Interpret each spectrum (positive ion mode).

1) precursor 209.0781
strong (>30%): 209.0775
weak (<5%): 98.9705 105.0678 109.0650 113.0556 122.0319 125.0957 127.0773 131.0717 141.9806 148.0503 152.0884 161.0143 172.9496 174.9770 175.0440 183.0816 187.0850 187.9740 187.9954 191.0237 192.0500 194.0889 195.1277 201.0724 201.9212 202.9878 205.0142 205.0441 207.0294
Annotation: Ion formula C9H14NaO4+; adduct and structure open. Another ion of the same compound would help confirm this. tR 2.6 min.

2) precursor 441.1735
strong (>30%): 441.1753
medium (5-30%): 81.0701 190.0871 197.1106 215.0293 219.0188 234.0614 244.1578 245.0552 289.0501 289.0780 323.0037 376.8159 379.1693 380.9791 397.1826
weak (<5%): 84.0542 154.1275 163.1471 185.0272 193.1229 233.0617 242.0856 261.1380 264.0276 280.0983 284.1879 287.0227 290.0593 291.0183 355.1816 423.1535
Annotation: Tentative composition C19H30NaO10+. A better scan would help confirm this. tR 2.6 min.

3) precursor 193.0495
strong (>30%): 193.0484 [precursor]
medium (5-30%): 137.0606 [C8H9O2+] 149.0621
weak (<5%): 91.0473 109.0652 [C7H9O+] 129.0666 131.0814 139.1426 143.9722 145.0128 169.9670
Annotation: C10H9O4+; most likely C10H8O4 as [M+H]+. No structure assigned. Estimated probability 0.89. tR 2.7 min.
Ranked candidates for C10H8O4 [M+H]+: 5,7-dihydroxy-4-methylcoumarin, Cc1cc(=O)oc2cc(O)cc(O)c12 0.33 | 2-hydroxy-2-methoxyindene-1,3-dione, COC1(O)C(=O)c2ccccc2C1=O 0.05 | other 0.62

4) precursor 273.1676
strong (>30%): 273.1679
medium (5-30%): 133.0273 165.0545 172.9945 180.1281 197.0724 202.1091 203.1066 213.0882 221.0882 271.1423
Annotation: Ion formula C12H26NaO5+; adduct and structure open. Another ion of the same compound would help confirm this. tR 2.3 min.

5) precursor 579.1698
strong (>30%): 271.0599 [C15H11O5+]
medium (5-30%): 272.0636 433.1123 [C21H21O10+] 434.1166 579.1743 [precursor]
weak (<5%): 85.0301 153.0197 273.0638
Annotation: [M+H]+ of C27H30O14; a weak lead is Isorhoifolin, CC1OC(OCC2OC(Oc3cc(O)c4c(=O)cc(-c5ccc(O)cc5)oc4c3)C(O)C(O)C2O)C(O)C(O)C1O or something close to it. Estimated probability 0.68. tR 2.7 min.
Ranked candidates for C27H30O14 [M+H]+: Isorhoifolin, CC1OC(OCC2OC(Oc3cc(O)c4c(=O)cc(-c5ccc(O)cc5)oc4c3)C(O)C(O)C2O)C(O)C(O)C1O 0.68 | other 0.32

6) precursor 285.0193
strong (>30%): 156.0100 [C6H6NO2S+ (piece *S(=O)(=O)c1ccc(N)cc1)] 285.0187 [precursor]
medium (5-30%): 92.0481 [C6H6N+ (piece *c1ccc(N)cc1)] 108.0426 130.0145 157.0160 219.0452 263.0408
weak (<5%): 130.0508 158.0066 177.0319 181.0506 211.0056 214.0197 224.9541 232.0446 242.0593 243.9155 245.0051 245.0464 267.0101 267.1647
Annotation: Likely Sulfachloropyridazine, Nc1ccc(S(=O)(=O)Nc2ccc(Cl)nn2)cc1 (C10H9ClN4O2S, [M+H]+). Likely class: Benzene and substituted derivatives. Estimated probability 0.79. tR 2.2 min.
Ranked candidates for C10H9ClN4O2S [M+H]+: Sulfachloropyridazine, Nc1ccc(S(=O)(=O)Nc2ccc(Cl)nn2)cc1 0.79 | Sulfaclozine, Nc1ccc(S(=O)(=O)Nc2cncc(Cl)n2)cc1 0.05 | other 0.16

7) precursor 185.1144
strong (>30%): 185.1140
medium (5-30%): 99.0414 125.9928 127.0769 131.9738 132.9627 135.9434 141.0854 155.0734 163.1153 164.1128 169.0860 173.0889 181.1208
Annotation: Tentative composition C6H13N6O+. Another ion of the same compound would help confirm this. tR 2.5 min.

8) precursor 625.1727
strong (>30%): 317.0646 [C16H13O7+] 622.0241
medium (5-30%): 105.0635 120.0431 129.0547 [C6H9O3+] 136.0774 174.9863 [C5H3O7+] 177.0585 200.0424 200.1325 208.0989 210.0897 244.0655 249.9746 273.0385 [C14H9O6+] 281.0542 303.0454 310.9626 315.0731 318.0704 322.1259 325.0628 348.1804 353.9586 369.0448 [C15H13O11+] 381.6774 381.7654 442.1575 457.0853 475.9882 478.0047 479.1054 [C18H23O15+] 533.6600 535.2931 605.0922 625.1758 [precursor]
Annotation: Ion formula C28H33O16+; adduct and structure open. A better scan would help confirm this. Estimated probability 0.98. tR 2.6 min.

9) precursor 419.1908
strong (>30%): 127.0391 [C6H7O3+] 135.1166 [C10H15+] 145.0487 [C6H9O4+] 153.1273 [C10H17O+]
medium (5-30%): 85.0272 [C4H5O2+] 95.0861 [C7H11+] 97.0267 105.0178 [C3H5O4+] 109.0273 [C6H5O2+] 109.1020 [C8H13+] 154.1322 155.1384 159.0260 231.0509 [C9H11O7+] 232.0507 249.0606 [C9H13O8+] 383.1716 [C19H27O8+]
weak (<5%): 87.0091 97.0621 99.0435 107.0833 115.0369 123.0259 143.1063 146.0516 147.0302 171.1222 171.1400 189.0370 197.1345 213.0393 [C9H9O6+] 250.0608 261.0516 279.1544 355.1905 403.1951
Annotation: C19H31O10+; most likely C19H30O10 as [M+H]+. No structure assigned. Likely class: Prenol lipids. Estimated probability 0.84. tR 2.6 min.
Ranked candidates for C19H30O10 [M+H]+: CC(C)C1=CC(OC2OC(COC(=O)CC(=O)O)C(O)C(O)C2O)C(C)(O)CC1 0.27 | CC(C)C1=C(OC2OC(COC(=O)CC(=O)O)C(O)C(O)C2O)CC(C)(O)CC1 0.05 | other 0.68

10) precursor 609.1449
strong (>30%): 301.0706 [C16H13O6+] 303.0513 [C15H11O7+]
medium (5-30%): 109.0281 [C6H5O2+] 127.0380 [C6H7O3+] 141.0653 147.0448 [C9H7O2+] 163.0263 172.0660 184.0438 187.0598 [C8H11O5+] 196.0423 219.1027 [C13H15O3+] 225.0805 233.1378 [C11H21O5+] 258.0534 260.0654 286.0463 302.0665 303.0090 304.0550 325.0721 [C18H13O6+] 345.0609 [C17H13O8+] 353.0923 361.0162 [C16H9O10+] 379.0297 [C16H11O11+] 395.0126 429.0972 [C25H17O7+] 445.6725 447.2332 463.1168 464.1405 471.0797 502.1808 547.5918 580.1971 593.2579
Annotation: Tentative composition C27H29O16+. Estimated probability 0.83. tR 2.6 min.

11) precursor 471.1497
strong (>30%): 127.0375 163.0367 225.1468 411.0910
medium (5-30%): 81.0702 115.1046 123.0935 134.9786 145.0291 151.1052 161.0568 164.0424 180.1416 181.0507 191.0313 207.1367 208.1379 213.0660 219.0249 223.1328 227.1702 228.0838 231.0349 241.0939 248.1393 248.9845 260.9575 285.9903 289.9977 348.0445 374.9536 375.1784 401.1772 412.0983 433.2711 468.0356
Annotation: Tentative composition C21H27O12+. A better scan would help confirm this. Some main peaks are unassigned, so the spectrum may be mixed. tR 2.6 min.

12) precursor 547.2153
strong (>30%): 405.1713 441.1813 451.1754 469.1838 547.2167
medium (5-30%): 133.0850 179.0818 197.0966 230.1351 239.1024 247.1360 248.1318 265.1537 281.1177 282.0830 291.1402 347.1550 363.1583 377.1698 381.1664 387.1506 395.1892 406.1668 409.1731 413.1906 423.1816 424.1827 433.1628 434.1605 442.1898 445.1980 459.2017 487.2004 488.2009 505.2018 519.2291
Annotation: Tentative composition C28H35O11+. tR 2.4 min.

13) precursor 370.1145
strong (>30%): 147.0437 [C9H7O2+]
medium (5-30%): 81.0362 101.0241 [C4H5O3+] 115.0416 119.0441 148.0477 152.0663 161.0507 165.0561 175.0367 207.0197 207.0659 [C11H11O4+] 351.1058
weak (<5%): 132.0231 146.9985 150.9702 170.9938 175.1516 179.0703 [C10H11O3+] 201.0011 218.0717 237.0060 261.0392 288.0525 295.0711 303.0409 327.0495 355.1428
Annotation: C16H20NO9+; most likely C16H16O9 as [M+NH4]+. No structure assigned. A better scan would help confirm this. Estimated probability 0.73. tR 2.8 min.
Ranked candidates for C16H16O9 [M+NH4]+: COC(=O)CC(C(=O)O)C(OC(=O)C=Cc1ccc(O)cc1)C(=O)O 0.10 | COC(=O)C(CC(=O)O)C(OC(=O)C=Cc1ccc(O)cc1)C(=O)O (in silico) 0.03 | other 0.87

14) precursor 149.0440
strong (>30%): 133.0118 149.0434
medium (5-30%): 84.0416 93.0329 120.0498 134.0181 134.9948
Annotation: Tentative composition C4H6N4NaO+. A better scan would help confirm this. Estimated probability 0.62. tR 2.4 min.

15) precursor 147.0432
strong (>30%): 119.0480 [C8H7O+] 147.0434 [precursor]
medium (5-30%): 91.0555
weak (<5%): 120.0564
Annotation: Ion formula C9H7O2+; adduct and structure open. A better scan would help confirm this. Estimated probability 0.95. tR 2.8 min.

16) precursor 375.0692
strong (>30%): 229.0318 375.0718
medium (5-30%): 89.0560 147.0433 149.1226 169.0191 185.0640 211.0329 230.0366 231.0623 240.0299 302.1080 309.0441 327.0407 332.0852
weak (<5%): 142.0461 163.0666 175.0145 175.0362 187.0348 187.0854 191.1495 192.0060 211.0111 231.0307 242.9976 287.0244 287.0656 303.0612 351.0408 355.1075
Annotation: Candidate ion formulas, none certain: C16H15ClF3N2O3+ (80% of fragment height). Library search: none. tR 2.8 min.

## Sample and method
Organism: Citrus medica
Acquired on: maXis 4G
Study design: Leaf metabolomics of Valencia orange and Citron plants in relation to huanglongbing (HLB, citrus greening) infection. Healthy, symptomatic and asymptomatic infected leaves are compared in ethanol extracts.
Material: leaf
Strain: Citron
Extract: ethanol
Data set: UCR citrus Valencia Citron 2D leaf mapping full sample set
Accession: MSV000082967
